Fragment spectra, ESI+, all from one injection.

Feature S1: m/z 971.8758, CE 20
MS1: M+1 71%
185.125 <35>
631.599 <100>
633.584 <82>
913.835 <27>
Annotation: Tentative composition C61H115N2O6+. This ion alone may not settle the call. Retention 9.9 min.
Fragment ions: m/z 633.584 C41H77O4+; m/z 913.835 C58H109N2O5+

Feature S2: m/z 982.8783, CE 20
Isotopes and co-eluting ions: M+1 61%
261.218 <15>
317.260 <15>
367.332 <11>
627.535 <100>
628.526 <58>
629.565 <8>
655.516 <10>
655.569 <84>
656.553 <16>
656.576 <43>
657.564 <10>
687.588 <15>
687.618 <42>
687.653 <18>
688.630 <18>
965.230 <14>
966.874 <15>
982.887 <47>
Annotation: Ion formula C63H116NO6+; adduct and structure open. Likely class: Glycerolipids. A better scan would help confirm this. Retention 10.0 min.
Fragment ions: m/z 627.535 C41H71O4+; m/z 628.526 C40H70NO4+; m/z 655.569 C43H75O4+; m/z 687.588 C44H79O5+; m/z 687.653 C42H87O6+; m/z 982.887 precursor

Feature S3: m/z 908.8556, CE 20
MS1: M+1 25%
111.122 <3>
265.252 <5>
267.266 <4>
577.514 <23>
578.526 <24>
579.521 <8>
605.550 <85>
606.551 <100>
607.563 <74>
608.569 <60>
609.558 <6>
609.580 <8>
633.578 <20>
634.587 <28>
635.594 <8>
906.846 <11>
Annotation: Ion formula C57H112NO6+; adduct and structure open. Likely class: Glycerolipids. The selected precursor is its M+2 isotope peak. Retention 10.2 min.

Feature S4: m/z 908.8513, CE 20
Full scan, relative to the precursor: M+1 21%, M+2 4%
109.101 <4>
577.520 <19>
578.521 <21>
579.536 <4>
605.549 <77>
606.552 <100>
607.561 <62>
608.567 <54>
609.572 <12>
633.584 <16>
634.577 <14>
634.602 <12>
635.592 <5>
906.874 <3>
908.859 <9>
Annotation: Ion formula C57H112NO6+; adduct and structure open. The selected precursor is its M+2 isotope peak. Retention 10.2 min.

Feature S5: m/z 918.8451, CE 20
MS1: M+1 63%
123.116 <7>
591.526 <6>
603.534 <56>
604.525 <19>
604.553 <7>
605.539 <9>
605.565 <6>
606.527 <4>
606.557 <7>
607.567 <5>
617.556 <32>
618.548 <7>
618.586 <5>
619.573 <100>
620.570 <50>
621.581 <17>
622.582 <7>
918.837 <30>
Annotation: Ion formula C58H112NO6+; adduct and structure open. Likely class: Glycerolipids. Retention 9.9 min.
Fragment ions: m/z 123.116 C9H15+; m/z 603.534 C39H71O4+; m/z 604.525 C38H70NO4+; m/z 604.553 C35H74NO6+; m/z 607.567 C39H75O4+; m/z 618.548 C39H72NO4+; m/z 618.586 C40H76NO3+; m/z 621.581 C40H77O4+

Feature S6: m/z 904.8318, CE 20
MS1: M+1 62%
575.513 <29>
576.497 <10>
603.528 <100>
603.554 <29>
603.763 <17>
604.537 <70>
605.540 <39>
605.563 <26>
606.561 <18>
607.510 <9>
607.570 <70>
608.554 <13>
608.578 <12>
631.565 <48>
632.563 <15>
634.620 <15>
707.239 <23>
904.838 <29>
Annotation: Ion formula C57H110NO6+; adduct and structure open. Likely class: Glycerolipids. Retention 9.9 min.
Fragment ions: m/z 576.497 C36H66NO4+; m/z 603.554 C36H75O6+; m/z 607.570 C39H75O4+; m/z 631.565 C41H75O4+; m/z 632.563 C40H74NO4+; m/z 904.838 precursor

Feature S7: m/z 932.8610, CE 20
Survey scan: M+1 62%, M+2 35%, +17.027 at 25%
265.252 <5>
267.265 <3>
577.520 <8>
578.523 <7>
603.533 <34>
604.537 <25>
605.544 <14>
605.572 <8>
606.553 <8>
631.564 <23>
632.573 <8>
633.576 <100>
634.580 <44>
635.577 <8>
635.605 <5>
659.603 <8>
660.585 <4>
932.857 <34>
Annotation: Ion formula C59H114NO6+; adduct and structure open. Retention 10.1 min.

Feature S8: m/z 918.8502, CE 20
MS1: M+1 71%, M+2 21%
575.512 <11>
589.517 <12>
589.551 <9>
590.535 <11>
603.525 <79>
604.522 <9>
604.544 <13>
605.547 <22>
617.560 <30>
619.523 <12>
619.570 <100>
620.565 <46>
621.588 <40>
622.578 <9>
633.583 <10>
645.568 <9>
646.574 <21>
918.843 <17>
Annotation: Ion formula C58H112NO6+; adduct and structure open. Likely class: Glycerolipids. A better scan would help confirm this. Retention 10.0 min.
Fragment ions: m/z 589.517 C38H69O4+; m/z 589.551 C39H73O3+; m/z 590.535 C34H72NO6+; m/z 605.547 C39H73O4+; m/z 619.570 C40H75O4+; m/z 620.565 C39H74NO4+; m/z 622.578 C39H76NO4+; m/z 633.583 C41H77O4+; m/z 646.574 C41H76NO4+; m/z 918.843 precursor

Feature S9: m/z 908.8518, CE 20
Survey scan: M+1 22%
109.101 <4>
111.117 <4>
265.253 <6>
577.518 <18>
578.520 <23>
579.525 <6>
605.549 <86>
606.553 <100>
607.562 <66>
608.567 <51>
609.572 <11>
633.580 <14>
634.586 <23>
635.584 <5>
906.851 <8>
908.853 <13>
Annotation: Tentative composition C57H112NO6+. Retention 10.1 min.

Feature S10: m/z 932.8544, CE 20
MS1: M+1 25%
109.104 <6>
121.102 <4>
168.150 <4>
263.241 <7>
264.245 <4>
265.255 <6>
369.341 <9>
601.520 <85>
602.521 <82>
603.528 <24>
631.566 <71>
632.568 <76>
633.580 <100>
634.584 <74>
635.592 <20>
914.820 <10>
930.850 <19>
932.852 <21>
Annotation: Ion formula C59H112NO6+; adduct and structure open. The selected precursor is its M+2 isotope peak. Retention 9.9 min.

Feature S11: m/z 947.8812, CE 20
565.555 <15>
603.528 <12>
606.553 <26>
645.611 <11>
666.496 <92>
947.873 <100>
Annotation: Tentative composition C59H115N2O6+. This ion alone may not settle the call. Retention 10.2 min.

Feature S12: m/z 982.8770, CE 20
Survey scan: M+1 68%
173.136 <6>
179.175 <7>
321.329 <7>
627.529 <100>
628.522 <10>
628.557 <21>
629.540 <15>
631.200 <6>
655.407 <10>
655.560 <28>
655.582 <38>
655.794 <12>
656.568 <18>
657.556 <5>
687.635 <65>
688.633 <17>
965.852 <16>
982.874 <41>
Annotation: Ion formula C63H116NO6+; adduct and structure open. A better scan would help confirm this. Retention 10.0 min.

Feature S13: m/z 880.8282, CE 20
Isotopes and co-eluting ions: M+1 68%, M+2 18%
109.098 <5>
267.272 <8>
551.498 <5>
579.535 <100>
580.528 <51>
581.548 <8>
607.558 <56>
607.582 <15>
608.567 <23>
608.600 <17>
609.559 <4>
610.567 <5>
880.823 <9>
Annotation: Tentative composition C55H110NO6+. Retention 10.1 min.
Fragment ions: m/z 579.535 C37H71O4+; m/z 580.528 C36H70NO4+; m/z 581.548 C37H73O4+; m/z 608.600 C39H78NO3+; m/z 880.823 precursor

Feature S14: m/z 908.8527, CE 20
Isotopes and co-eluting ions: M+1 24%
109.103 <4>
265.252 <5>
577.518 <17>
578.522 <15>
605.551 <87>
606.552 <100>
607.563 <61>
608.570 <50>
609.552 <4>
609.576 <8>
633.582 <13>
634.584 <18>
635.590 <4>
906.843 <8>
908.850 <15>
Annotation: Ion formula C57H112NO6+; adduct and structure open. Likely class: Glycerolipids. The selected precursor is its M+2 isotope peak. Retention 10.1 min.

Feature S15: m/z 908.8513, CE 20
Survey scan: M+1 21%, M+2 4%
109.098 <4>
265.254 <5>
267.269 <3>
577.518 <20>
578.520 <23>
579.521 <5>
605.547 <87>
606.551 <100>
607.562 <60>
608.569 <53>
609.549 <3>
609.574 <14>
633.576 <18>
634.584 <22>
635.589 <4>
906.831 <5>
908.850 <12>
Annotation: Ion formula C57H112NO6+; adduct and structure open. Likely class: Glycerolipids. The selected precursor is its M+2 isotope peak. Retention 10.2 min.

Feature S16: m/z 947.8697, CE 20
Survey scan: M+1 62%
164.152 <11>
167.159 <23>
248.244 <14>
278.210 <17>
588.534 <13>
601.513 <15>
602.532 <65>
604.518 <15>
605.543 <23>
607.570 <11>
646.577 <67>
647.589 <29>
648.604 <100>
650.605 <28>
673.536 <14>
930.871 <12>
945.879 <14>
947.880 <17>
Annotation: Tentative composition C59H115N2O6+. This ion alone may not settle the call. Retention 10.1 min.
Fragment ions: m/z 278.210 C17H28NO2+; m/z 588.534 C38H70NO3+; m/z 601.513 C34H69N2O6+; m/z 602.532 C35H72NO6+; m/z 605.543 C34H73N2O6+; m/z 607.570 C39H75O4+; m/z 646.577 C41H76NO4+; m/z 647.589 C37H79N2O6+; m/z 650.605 C41H80NO4+; m/z 947.880 precursor

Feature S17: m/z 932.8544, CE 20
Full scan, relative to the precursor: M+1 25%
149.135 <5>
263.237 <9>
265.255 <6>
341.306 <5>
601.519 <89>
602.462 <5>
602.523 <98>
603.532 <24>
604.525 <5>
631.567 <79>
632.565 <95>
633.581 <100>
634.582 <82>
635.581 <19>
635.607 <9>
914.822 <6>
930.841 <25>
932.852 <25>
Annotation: Ion formula C59H112NO6+; adduct and structure open. Likely class: Glycerolipids. The selected precursor is its M+2 isotope peak. Retention 9.9 min.

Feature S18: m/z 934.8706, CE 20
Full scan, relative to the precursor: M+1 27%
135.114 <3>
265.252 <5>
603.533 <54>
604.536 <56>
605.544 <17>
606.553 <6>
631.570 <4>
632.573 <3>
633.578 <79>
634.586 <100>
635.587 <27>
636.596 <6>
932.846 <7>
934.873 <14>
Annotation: Tentative composition C59H114NO6+. Retention 10.2 min.

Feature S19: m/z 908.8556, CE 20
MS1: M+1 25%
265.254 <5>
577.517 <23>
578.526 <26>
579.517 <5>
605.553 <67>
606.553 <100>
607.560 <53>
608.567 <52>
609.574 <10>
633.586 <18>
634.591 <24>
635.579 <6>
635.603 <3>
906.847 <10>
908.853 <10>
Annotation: Tentative composition C57H112NO6+. Retention 10.2 min.

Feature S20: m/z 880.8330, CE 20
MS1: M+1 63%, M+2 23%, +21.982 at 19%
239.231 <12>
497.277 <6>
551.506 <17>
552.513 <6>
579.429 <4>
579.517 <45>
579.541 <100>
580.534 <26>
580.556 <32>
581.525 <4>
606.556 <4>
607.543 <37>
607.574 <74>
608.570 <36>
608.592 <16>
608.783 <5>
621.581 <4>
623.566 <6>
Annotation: Ion formula C55H110NO6+; adduct and structure open. A better scan would help confirm this. Retention 10.1 min.

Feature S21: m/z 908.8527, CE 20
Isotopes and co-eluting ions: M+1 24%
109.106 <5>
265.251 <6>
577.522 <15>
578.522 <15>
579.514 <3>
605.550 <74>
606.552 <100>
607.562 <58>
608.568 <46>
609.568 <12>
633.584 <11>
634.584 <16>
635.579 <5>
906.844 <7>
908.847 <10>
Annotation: Ion formula C57H112NO6+; adduct and structure open. The selected precursor is its M+2 isotope peak. Retention 10.1 min.

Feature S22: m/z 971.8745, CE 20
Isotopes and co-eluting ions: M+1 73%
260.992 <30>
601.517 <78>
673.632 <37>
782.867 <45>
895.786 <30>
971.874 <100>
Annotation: Tentative composition C61H115N2O6+. This ion alone may not settle the call. Retention 9.9 min.
Fragment ions: m/z 673.632 C41H85O6+; m/z 971.874 precursor

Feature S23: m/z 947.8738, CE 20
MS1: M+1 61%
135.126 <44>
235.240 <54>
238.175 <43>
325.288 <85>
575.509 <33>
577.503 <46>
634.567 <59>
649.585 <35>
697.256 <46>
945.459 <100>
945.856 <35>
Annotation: Ion formula C59H115N2O6+; adduct and structure open. This ion alone may not settle the call. Retention 10.2 min.
Fragment ions: m/z 235.240 C17H31+; m/z 649.585 C40H77N2O4+

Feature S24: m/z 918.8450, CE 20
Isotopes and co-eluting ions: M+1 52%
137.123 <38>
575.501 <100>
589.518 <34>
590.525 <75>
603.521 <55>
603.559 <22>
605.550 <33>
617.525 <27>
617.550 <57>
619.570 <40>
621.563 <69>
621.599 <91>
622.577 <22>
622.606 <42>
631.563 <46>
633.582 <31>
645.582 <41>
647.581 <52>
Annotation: Tentative composition C58H112NO6+. Retention 10.0 min.
Fragment ions: m/z 575.501 C37H67O4+; m/z 589.518 C38H69O4+; m/z 605.550 C39H73O4+; m/z 617.550 C40H73O4+; m/z 619.570 C40H75O4+; m/z 622.577 C39H76NO4+; m/z 631.563 C41H75O4+; m/z 633.582 C41H77O4+; m/z 645.582 C42H77O4+

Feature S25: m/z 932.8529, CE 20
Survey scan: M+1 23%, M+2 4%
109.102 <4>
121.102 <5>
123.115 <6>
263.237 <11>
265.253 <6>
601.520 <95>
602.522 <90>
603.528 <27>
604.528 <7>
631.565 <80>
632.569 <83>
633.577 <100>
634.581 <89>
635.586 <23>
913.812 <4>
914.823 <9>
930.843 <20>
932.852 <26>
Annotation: Ion formula C59H112NO6+; adduct and structure open. The selected precursor is its M+2 isotope peak. Retention 9.9 min.

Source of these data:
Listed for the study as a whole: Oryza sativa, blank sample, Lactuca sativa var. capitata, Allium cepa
Mass spectrometer: Waters Xevo G2 Q-Tof
Run details: organism: Sesamum indicum; tissue: seed
Dataset: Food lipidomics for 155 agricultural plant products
